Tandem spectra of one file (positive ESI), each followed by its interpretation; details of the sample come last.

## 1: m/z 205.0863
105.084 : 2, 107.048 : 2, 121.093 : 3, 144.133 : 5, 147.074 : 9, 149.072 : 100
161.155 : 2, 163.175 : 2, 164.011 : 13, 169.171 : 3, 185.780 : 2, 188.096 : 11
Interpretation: Ion formula probably C12H13O3+. This scan alone may not settle the call. Some main peaks are unassigned, so the spectrum may be mixed. tR 1778 s.

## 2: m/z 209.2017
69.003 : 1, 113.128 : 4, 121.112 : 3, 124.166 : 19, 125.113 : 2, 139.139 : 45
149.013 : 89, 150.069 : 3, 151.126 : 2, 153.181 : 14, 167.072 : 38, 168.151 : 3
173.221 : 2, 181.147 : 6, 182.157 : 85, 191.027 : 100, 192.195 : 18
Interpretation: Composition C13H25N2+; not identified further. This scan alone may not settle the call. Some main peaks are unassigned, so the spectrum may be mixed. tR 1778 s.

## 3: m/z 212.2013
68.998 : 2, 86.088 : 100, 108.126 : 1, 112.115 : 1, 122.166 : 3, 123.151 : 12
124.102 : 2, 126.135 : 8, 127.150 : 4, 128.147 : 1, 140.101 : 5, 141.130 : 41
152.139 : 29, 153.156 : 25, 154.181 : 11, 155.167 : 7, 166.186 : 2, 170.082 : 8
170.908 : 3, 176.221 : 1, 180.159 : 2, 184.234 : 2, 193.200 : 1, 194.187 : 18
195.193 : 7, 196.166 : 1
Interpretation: Ion formula probably C13H26NO+. Some main peaks are unassigned, so the spectrum may be mixed. tR 1804 s.

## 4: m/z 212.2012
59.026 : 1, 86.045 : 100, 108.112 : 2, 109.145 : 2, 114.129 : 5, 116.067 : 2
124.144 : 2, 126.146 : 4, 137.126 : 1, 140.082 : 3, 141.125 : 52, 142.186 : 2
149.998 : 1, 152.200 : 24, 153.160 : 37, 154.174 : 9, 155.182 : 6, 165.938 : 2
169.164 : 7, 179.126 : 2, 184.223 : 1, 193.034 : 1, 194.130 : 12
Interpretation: Ion formula probably C13H26NO+. This scan alone may not settle the call. Some main peaks are unassigned, so the spectrum may be mixed. tR 1768 s.

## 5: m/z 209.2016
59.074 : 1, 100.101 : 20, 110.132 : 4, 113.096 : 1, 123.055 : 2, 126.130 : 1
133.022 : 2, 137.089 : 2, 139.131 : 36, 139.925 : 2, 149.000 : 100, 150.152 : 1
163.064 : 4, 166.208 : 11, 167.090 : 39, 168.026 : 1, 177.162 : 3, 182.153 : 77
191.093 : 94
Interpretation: Composition C13H25N2+; not identified further. This scan alone may not settle the call. Some main peaks are unassigned, so the spectrum may be mixed. tR 1790 s.

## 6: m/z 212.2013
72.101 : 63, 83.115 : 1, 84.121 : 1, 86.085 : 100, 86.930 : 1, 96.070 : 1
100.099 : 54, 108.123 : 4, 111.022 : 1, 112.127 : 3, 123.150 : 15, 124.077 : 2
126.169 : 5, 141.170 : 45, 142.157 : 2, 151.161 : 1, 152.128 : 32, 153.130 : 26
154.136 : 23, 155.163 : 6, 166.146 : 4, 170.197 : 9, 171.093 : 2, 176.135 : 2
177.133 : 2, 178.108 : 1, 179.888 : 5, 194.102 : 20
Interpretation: Ion formula probably C13H26NO+. Some main peaks are unassigned, so the spectrum may be mixed. tR 1779 s.

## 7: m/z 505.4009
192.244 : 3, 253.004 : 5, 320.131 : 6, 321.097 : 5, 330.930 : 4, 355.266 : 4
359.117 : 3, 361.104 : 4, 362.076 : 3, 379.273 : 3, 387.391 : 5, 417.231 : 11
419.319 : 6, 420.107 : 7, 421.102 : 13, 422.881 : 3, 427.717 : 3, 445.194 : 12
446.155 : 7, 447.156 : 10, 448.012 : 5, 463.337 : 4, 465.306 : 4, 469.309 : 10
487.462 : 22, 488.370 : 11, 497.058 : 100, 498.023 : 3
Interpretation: Ion formula probably C30H53N2O4+. This scan alone may not settle the call. Some main peaks are unassigned, so the spectrum may be mixed. tR 1787 s.

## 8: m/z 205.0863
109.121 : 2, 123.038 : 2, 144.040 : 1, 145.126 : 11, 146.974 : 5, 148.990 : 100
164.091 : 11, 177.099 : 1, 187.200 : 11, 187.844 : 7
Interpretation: Ion formula probably C12H13O3+. This scan alone may not settle the call. Some main peaks are unassigned, so the spectrum may be mixed. tR 1790 s.

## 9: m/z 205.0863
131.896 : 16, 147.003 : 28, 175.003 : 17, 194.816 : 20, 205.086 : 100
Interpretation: Composition C12H13O3+; not identified further. This scan alone may not settle the call. tR 1777 s.

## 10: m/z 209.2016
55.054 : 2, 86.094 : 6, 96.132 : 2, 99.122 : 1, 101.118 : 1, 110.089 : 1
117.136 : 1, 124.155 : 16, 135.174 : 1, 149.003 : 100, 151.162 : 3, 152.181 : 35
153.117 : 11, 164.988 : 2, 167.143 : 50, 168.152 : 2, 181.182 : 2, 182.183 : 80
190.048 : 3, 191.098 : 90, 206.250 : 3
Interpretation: Ion formula probably C13H25N2+. This scan alone may not settle the call. Some main peaks are unassigned, so the spectrum may be mixed. tR 1802 s.

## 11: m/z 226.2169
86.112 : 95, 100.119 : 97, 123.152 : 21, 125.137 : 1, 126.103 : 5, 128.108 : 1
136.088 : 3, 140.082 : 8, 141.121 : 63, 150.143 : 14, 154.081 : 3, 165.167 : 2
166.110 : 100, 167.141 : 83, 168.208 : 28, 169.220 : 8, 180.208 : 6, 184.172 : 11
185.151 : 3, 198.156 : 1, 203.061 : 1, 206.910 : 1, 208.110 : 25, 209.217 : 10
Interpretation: Ion formula probably C14H28NO+. This scan alone may not settle the call. Some main peaks are unassigned, so the spectrum may be mixed. tR 1772 s.

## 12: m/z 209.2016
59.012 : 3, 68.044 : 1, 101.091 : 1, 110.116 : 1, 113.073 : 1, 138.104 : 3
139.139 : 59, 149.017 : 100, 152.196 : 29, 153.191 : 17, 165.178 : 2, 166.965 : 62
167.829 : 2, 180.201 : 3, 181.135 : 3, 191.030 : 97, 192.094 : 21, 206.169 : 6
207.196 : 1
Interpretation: Reads as siloxane background ion. This scan alone may not settle the call. tR 1814 s.

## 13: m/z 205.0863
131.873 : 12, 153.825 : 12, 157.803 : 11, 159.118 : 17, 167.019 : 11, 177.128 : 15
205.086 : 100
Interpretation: Ion formula probably C12H13O3+. This scan alone may not settle the call. tR 1789 s.

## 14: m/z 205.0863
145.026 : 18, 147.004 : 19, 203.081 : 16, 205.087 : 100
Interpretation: Ion formula probably C12H13O3+. This scan alone may not settle the call. tR 1801 s.

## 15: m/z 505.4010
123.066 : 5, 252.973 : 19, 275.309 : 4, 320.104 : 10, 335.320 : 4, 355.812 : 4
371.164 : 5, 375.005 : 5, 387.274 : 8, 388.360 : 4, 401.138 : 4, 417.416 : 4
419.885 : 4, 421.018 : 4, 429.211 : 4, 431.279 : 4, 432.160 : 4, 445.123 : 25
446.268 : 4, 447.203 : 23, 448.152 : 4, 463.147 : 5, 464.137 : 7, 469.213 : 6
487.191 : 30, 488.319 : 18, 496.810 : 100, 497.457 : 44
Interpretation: Ion formula probably C30H53N2O4+. This scan alone may not settle the call. Some main peaks are unassigned, so the spectrum may be mixed. tR 1799 s.

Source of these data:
MS platform: LTQ Velos ETD
Sample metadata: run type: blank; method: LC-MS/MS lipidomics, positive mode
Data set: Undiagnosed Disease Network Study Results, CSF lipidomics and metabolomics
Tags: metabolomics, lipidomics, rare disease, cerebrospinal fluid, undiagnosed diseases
